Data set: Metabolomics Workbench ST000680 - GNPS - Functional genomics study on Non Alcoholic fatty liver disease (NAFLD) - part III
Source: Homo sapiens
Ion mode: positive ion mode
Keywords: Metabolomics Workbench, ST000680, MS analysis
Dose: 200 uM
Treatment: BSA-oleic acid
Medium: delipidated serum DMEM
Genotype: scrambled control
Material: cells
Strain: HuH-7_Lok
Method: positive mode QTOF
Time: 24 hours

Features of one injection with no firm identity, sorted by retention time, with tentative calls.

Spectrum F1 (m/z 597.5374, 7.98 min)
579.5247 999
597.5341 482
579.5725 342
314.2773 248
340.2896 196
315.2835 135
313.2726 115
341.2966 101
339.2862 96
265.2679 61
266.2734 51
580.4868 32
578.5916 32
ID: Best ion formula, uncertain: C37H71O5+. What was isolated is the M+2 isotope of that ion.

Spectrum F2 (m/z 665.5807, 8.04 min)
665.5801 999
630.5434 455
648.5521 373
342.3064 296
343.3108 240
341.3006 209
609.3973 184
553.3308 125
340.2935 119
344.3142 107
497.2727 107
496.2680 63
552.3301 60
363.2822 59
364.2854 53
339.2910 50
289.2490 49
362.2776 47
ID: Precursor loses NH3 to 648.5521, H2O + NH3 to 630.5434.

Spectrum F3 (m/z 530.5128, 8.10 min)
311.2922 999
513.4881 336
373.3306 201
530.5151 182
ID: Precursor loses NH3 to 513.4881. Tentative formulas, best first: C32H68NO4+, score 0.58. If right, neutral C32H64O4, [M+NH4]+. Assuming C32H68NO4+: assigned ions: 513.4881 C32H65O4+, 373.3306 C22H45O4+.

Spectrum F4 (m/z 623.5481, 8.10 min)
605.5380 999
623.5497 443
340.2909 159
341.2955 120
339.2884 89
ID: Best ion formula, uncertain: C39H73O5+. What was isolated is the M+2 isotope of that ion.

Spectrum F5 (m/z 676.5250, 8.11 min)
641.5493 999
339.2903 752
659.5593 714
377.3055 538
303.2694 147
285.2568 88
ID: Ion formula C39H75KNO5+; adduct and structure open. This ion alone may not settle the call.

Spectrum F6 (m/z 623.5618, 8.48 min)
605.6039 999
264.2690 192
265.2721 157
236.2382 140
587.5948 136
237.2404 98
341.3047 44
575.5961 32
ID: Ion formula C39H75O5+; adduct and structure open. Some main peaks are unassigned, so the spectrum may be mixed.

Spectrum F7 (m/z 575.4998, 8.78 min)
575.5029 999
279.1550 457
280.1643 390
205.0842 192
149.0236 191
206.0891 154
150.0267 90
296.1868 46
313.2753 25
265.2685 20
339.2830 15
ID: Tentative formulas, best first: C35H68NaO4+, score 0.08.

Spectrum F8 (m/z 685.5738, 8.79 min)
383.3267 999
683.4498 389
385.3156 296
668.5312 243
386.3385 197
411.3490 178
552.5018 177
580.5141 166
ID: Best ion formula, uncertain: C42H78NaO5+.
Peak assignments: 383.3267 C25H44NaO+ | 411.3490 C25H47O4+ | 580.5141 C38H69NaO2+•

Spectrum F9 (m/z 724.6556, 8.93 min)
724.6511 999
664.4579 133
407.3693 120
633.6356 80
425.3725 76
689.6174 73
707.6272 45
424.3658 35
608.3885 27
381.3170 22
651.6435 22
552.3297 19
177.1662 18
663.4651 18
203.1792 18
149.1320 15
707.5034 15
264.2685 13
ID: Precursor loses NH3 to 707.6272, H2O + NH3 to 689.6174. By mass alone: 149.1320 C11H17+.

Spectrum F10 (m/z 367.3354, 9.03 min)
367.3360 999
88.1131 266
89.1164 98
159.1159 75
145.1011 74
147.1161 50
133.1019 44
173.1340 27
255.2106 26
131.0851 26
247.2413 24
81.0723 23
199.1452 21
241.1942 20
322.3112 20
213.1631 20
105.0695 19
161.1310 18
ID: By mass alone: 147.1161 C11H15+, 145.1011 C11H13+, 133.1019 C10H13+, 131.0851 C10H11+, 105.0695 C8H9+, 88.1131 C5H14N+.

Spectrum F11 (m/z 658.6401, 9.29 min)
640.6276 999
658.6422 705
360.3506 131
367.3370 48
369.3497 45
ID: Best ion formula, uncertain: C42H85NNaO2+. This ion alone may not settle the call.

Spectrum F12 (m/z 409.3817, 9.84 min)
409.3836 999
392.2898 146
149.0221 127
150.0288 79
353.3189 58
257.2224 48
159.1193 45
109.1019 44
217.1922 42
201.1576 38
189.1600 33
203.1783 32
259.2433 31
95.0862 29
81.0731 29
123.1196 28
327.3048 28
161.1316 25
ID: Precursor loses C4H8 to 353.3189. By mass alone: 161.1316 C12H17+, 109.1019 C8H13+, 95.0862 C7H11+.

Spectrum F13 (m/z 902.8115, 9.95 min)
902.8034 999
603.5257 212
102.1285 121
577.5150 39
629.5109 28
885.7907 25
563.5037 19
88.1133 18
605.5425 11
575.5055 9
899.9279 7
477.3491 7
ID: Precursor loses NH3 to 885.7907. By mass alone: 102.1285 C6H16N+.

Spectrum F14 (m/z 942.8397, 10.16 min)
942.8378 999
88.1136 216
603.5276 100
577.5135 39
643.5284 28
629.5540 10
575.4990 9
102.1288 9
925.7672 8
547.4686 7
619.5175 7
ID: Best ion formula, uncertain: C60H110NO6+. What was isolated is the M+2 isotope of that ion.

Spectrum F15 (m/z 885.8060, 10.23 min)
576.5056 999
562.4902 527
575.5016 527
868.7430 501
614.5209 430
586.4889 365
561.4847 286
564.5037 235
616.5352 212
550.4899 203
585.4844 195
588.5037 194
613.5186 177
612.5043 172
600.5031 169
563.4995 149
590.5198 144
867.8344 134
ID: Best ion formula, uncertain: C57H106NO5+. What was isolated is the M+1 isotope of that ion.

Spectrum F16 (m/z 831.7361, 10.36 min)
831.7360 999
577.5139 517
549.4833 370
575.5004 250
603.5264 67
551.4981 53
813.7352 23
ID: Best ion formula, uncertain: C53H99O6+. This ion alone may not settle the call.

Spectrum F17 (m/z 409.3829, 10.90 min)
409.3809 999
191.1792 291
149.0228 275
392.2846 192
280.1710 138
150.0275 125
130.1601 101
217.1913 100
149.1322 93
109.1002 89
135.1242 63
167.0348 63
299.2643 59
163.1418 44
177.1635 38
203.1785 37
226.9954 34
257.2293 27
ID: By mass alone: 149.1322 C11H17+.

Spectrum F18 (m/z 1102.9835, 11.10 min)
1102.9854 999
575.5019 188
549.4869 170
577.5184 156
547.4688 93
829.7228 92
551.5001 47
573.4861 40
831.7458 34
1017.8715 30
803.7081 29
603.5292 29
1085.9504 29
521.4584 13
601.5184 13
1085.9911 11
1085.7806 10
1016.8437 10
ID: Best ion formula, uncertain: C69H132NO8+.

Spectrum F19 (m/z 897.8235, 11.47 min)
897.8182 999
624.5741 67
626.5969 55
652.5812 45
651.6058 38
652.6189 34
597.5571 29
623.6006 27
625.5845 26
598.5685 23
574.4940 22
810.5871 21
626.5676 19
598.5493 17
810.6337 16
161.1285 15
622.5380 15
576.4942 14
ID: Ion formula C57H110NaO5+; adduct and structure open. This ion alone may not settle the call.

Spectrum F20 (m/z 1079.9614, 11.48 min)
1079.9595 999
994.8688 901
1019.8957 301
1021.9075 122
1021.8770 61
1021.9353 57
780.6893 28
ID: Best ion formula, uncertain: C69H127N2O6+. This ion alone may not settle the call.
Peak assignments: 994.8688 C63H114N2O6+• | 1019.8957 C67H119O6+ | 1021.9075 C67H121O6+ | 1079.9595 C69H127N2O6+ (precursor)

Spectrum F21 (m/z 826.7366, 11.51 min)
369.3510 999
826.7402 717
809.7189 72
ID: Best ion formula, uncertain: C57H96NO2+. Class: Steroids and steroid derivatives.
Peak assignments: 369.3510 C27H45+ | 809.7189 C57H93O2+ | 826.7402 C57H96NO2+ (precursor)

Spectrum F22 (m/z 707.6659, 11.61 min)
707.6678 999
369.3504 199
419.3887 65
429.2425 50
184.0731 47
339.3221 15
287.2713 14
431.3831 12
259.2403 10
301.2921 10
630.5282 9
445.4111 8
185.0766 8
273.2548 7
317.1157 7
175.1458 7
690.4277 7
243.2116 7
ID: Tentatively the lipid CE 22:1 (C49H86O2, [M+H]+). This scan alone may not settle the call.
Peak assignments: 259.2403 C19H31+ | 287.2713 C21H35+ | 369.3504 C27H45+ | 419.3887 C28H51O2+ | 707.6678 C49H87O2+ (precursor)
